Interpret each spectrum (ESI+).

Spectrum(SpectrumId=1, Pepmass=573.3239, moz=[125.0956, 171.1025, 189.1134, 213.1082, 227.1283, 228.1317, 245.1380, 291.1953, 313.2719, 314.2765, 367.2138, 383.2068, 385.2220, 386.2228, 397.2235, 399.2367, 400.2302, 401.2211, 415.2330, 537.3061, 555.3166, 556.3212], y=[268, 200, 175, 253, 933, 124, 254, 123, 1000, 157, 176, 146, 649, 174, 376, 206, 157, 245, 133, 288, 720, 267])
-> Fragments with one fitting formula: 171.1025 C9H15O3+. RT 5.7 min.

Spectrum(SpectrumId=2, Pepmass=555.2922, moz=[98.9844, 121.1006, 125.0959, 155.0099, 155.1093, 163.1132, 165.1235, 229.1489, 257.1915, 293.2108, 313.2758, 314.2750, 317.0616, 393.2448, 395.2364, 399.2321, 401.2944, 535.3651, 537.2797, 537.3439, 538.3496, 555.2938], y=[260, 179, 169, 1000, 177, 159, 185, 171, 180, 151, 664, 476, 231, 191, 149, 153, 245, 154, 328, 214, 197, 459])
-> Neutral losses: H2O to 537.2797. Fragments with one fitting formula: 121.1006 C9H13+. RT 5.8 min.

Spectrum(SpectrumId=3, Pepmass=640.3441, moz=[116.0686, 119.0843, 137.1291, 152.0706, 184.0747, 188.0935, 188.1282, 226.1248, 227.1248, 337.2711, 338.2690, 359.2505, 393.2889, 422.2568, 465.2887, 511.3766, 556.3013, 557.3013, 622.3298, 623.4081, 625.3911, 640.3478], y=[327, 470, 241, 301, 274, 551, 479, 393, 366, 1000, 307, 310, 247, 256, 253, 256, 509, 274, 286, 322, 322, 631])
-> Neutral losses: H2O to 622.3298. RT 5.8 min.

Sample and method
Listed for the study as a whole: Homo sapiens, environmental samples
Acquired on: maXis
Preparation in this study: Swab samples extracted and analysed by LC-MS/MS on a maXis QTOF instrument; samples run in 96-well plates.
Sample: material: house floor surface
Project: Amazon skin and environmental samples
